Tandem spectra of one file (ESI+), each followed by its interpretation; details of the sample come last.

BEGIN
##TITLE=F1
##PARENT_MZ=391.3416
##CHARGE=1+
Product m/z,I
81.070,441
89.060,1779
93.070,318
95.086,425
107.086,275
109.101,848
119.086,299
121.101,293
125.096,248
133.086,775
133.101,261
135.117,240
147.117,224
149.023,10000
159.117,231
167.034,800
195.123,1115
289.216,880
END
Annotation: Composition C22H47O5+; not identified further. RT 668 s.

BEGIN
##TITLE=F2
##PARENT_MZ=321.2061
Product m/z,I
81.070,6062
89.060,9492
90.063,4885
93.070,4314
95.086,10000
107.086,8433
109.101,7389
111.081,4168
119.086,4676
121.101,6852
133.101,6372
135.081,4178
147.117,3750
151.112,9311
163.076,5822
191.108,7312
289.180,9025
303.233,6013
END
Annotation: Losses from the precursor: CH4O to 289.180. Likely formula C19H28O4 ([M+H]+, ion C19H29O4+). Confidence 0.86. RT 647 s.

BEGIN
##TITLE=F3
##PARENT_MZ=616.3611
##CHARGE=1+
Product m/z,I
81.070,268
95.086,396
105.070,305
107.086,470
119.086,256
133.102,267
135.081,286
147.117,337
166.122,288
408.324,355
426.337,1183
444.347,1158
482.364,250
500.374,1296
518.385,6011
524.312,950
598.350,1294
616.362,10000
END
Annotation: Losses from the precursor: H2O to 598.350, H3PO4 to 518.385. Fragments with one fitting formula: 147.117 C11H15+, 107.086 C8H11+, 105.070 C8H9+, 95.086 C7H11+. Tentative formulas, best first: C33H55KNO7+ (score 0.46, explains 100%). RT 650 s.

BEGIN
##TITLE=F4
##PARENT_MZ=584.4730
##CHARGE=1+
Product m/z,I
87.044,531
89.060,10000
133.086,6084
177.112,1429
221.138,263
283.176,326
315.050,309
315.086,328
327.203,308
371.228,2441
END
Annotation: Main product ions: 133.086 C6H13O3+, 89.060 C4H9O2+. [M+NH4]+ of C30H62O9; a weak lead is CCCCCCCCCCCCCCOCCOCCOCCOCCOCCOCCOCCOCCO or something close to it. Likely class: Organooxygen compounds. Confidence 0.60. RT 665 s.
Possible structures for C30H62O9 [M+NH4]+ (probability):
- CCCCCCCCCCCCCCOCCOCCOCCOCCOCCOCCOCCOCCO, p=60%
- other, p=40%

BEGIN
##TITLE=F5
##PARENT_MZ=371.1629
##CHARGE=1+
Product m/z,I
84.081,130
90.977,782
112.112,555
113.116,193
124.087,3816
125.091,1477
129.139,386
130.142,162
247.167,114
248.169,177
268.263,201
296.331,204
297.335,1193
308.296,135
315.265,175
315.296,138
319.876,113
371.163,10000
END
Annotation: Fragments with one fitting formula: 129.139 C7H17N2+, 124.087 C6H10N3+, 112.112 C7H14N+. RT 780 s.

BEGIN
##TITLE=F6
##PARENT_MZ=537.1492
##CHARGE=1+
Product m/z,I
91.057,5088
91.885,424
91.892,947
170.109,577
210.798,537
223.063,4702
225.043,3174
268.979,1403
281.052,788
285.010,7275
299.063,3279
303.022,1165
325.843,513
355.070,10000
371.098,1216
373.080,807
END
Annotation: Reads as siloxane background ion. Confidence 0.95. RT 667 s.

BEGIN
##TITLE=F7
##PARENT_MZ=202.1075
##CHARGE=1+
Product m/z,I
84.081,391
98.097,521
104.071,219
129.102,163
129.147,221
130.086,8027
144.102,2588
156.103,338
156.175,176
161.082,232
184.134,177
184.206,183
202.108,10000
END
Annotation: Likely formula C9H15NO4 ([M+H]+, ion C9H16NO4+). Confidence 0.80. RT 779 s.

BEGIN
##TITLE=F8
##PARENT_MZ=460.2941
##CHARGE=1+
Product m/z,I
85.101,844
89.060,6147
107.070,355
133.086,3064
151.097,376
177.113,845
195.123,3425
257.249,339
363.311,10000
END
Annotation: Peaks explained: 363.311 C20H43O5+, 89.060 C4H9O2+. Likely CCCCCCCCCCCCOCCOCCOCCOCCOS(=O)(=O)O or a close isomer (C20H42O8S, [M+NH4]+). Likely class: Organic sulfuric acids and derivatives. Confidence 0.75. RT 711 s.
Possible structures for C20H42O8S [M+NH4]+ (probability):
- CCCCCCCCCCCCOCCOCCOCCOCCOS(=O)(=O)O, p=75%
- other, p=25%

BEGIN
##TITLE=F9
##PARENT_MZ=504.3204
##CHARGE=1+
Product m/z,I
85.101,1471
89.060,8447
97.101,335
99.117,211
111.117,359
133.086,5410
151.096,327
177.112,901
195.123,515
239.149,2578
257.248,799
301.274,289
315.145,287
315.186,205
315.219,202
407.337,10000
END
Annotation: Likely C12-alkyl-5-ethoxy-sulfate, CCCCCCCCCCCCOCCOCCOCCOCCOCCOS(=O)(=O)O or a close isomer (C22H46O9S, [M+NH4]+). Likely class: Organic sulfuric acids and derivatives. Confidence 0.74. RT 717 s.
Possible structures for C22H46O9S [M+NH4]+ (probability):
- C12-alkyl-5-ethoxy-sulfate, CCCCCCCCCCCCOCCOCCOCCOCCOCCOS(=O)(=O)O, p=74%
- other, p=26%

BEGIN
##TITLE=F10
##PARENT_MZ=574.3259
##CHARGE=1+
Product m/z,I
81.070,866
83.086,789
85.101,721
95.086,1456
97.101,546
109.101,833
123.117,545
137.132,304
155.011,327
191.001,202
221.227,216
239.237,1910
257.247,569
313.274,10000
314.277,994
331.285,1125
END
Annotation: Fragments: 313.274 C19H37O3+, 239.237 C16H31O+. A weak lead: SQMG 16:0, C25H48O11S, [M+NH4]+. Confidence 0.59. RT 780 s.

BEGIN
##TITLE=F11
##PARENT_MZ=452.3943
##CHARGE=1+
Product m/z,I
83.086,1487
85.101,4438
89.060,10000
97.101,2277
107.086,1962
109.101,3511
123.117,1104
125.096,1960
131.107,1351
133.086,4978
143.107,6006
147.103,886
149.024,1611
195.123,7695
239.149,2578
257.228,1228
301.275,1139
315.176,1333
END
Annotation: [M+NH4]+ of C24H50O6; a weak lead is CCCCCCCCCCCCCCOCCOCCOCCOCCOCCO or something close to it. Likely class: Organooxygen compounds. Confidence 0.51. RT 656 s.
Possible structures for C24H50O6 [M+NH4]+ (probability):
- CCCCCCCCCCCCCCOCCOCCOCCOCCOCCO, p=26%
- other, p=74%

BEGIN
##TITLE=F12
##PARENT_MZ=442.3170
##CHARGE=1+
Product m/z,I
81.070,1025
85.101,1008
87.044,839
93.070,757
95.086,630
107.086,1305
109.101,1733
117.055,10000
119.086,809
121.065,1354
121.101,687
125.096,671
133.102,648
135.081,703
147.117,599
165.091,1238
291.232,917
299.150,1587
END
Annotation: [M+NH4]+ of C24H40O6; a weak lead is CCCCCCCCCc1ccc(OCCOCCOCCOCC(=O)OC)cc1 or something close to it. Confidence 0.51. RT 653 s.
Possible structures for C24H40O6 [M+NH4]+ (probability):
- CCCCCCCCCc1ccc(OCCOCCOCCOCC(=O)OC)cc1, p=17%
- other, p=83%

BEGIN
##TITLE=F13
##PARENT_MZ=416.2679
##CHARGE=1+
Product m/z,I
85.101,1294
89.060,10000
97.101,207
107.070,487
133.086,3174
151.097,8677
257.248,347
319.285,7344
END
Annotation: Peaks explained: 319.285 C18H39O4+, 151.097 C6H15O4+, 133.086 C6H13O3+, 89.060 C4H9O2+. Likely 2-[2-(2-dodecoxyethoxy)ethoxy]ethyl hydrogen sulfate, CCCCCCCCCCCCOCCOCCOCCOS(=O)(=O)O or a close isomer (C18H38O7S, [M+NH4]+). Likely class: Organic sulfuric acids and derivatives. Confidence 0.70. RT 707 s.
Possible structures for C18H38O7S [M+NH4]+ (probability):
- 2-[2-(2-dodecoxyethoxy)ethoxy]ethyl hydrogen sulfate, CCCCCCCCCCCCOCCOCCOCCOS(=O)(=O)O, p=70%
- other, p=30%

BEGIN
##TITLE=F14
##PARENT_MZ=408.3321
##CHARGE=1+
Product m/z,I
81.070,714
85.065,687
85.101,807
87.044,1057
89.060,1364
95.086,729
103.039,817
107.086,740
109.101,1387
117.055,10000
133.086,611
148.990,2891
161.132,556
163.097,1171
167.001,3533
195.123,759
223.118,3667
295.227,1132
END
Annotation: Main product ions: 223.118 C9H19O6+, 117.055 C5H9O3+. [M+NH4]+ of C21H42O6; a weak lead is methyl 2-[2-[2-(2-dodecoxyethoxy)ethoxy]ethoxy]acetate, CCCCCCCCCCCCOCCOCCOCCOCC(=O)OC or something close to it. Confidence 0.51. RT 652 s.
Possible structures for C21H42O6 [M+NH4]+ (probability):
- methyl 2-[2-[2-(2-dodecoxyethoxy)ethoxy]ethoxy]acetate, CCCCCCCCCCCCOCCOCCOCCOCC(=O)OC, p=35%
- other, p=65%

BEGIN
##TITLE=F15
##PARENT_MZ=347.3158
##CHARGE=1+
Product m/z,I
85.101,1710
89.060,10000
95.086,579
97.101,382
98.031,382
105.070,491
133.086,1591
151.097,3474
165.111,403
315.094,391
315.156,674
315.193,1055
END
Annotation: Fragments: 151.097 C6H15O4+, 95.086 C7H11+, 85.101 C6H13+. Likely 2-[2-(2-tetradecoxyethoxy)ethoxy]ethanol, CCCCCCCCCCCCCCOCCOCCOCCO or a close isomer (C20H42O4, [M+H]+). Likely class: Organooxygen compounds. Confidence 0.71. RT 673 s.
Possible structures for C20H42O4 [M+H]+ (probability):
- 2-[2-(2-tetradecoxyethoxy)ethoxy]ethanol, CCCCCCCCCCCCCCOCCOCCOCCO, p=71%
- other, p=29%

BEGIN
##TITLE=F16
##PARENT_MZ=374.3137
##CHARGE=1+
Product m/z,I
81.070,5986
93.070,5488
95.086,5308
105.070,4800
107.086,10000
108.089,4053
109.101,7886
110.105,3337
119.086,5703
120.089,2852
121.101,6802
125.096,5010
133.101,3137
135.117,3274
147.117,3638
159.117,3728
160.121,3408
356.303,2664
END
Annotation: Losses from the precursor: H2O to 356.303. Best ion formula, uncertain: C25H41O2+. What was isolated is the M+1 isotope of that ion. Confidence 0.90. RT 671 s.

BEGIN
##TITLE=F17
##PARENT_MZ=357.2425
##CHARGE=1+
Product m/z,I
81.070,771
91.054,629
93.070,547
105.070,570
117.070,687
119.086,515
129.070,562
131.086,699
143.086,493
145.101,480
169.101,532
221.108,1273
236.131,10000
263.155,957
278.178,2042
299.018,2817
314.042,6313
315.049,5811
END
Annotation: Best ion formula, uncertain: C23H33O3+. This scan alone may not settle the call. Much of the strong signal is not assigned to this ion. RT 645 s.

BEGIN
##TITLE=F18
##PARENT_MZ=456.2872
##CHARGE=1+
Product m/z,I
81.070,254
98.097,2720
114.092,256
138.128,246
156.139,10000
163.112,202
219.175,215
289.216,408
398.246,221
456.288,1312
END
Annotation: Fragments with one fitting formula: 156.139 C9H18NO+, 98.097 C6H12N+. Tentative formulas, best first: C24H43NO5P+ (score 0.28, explains 100%). RT 662 s.

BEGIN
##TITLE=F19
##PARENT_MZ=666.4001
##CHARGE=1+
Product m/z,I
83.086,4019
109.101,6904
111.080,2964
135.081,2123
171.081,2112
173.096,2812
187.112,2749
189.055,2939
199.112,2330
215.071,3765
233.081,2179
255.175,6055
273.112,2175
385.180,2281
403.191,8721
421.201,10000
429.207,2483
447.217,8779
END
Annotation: Fragments with one fitting formula: 135.081 C9H11O+, 111.080 C7H11O+, 109.101 C8H13+, 83.086 C6H11+. RT 658 s.

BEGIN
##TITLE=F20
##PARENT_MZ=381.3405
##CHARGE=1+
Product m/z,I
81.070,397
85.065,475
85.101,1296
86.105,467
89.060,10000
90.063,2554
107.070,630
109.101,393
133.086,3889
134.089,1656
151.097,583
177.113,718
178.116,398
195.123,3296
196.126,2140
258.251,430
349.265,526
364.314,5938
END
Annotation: Losses from the precursor: NH3 to 364.314. Fragments with one fitting formula: 151.097 C6H15O4+, 133.086 C6H13O3+, 107.070 C4H11O3+, 89.060 C4H9O2+, 85.101 C6H13+. Possible markers: 133.086 (polyethylene glycol unit), 89.060 (polyethylene glycol unit). RT 648 s.

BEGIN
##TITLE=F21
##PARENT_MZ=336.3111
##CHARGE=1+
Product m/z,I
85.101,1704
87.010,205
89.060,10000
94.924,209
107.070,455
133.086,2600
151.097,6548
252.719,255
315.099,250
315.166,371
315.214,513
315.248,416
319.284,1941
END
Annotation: Losses from the precursor: NH3 to 319.284. Likely Triethylene Glycol Monododecyl Ether, CCCCCCCCCCCCOCCOCCOCCO or a close isomer (C18H38O4, [M+NH4]+). Likely class: Organooxygen compounds. Confidence 0.72. RT 707 s.
Possible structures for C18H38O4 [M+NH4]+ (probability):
- Triethylene Glycol Monododecyl Ether, CCCCCCCCCCCCOCCOCCOCCO, p=72%
- 2-[2-[2-(10-methylundecoxy)ethoxy]ethoxy]ethanol, CC(C)CCCCCCCCCOCCOCCOCCO, p=6%
- 2-[2-[2-(3-methylundecoxy)ethoxy]ethoxy]ethanol, CCCCCCCCC(C)CCOCCOCCOCCO, p=5%
- 2-[2-[2-(9-methylundecoxy)ethoxy]ethoxy]ethanol, CCC(C)CCCCCCCCOCCOCCOCCO, p=4%
- 2-[2-[2-(5-methylundecoxy)ethoxy]ethoxy]ethanol, CCCCCCC(C)CCCCOCCOCCOCCO, p=3%
- other, p=10%

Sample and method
Source given for the study: Ocean Environmental Samples
Mass spectrometer: Q Exactive
Sample: method: Q Exactive
Data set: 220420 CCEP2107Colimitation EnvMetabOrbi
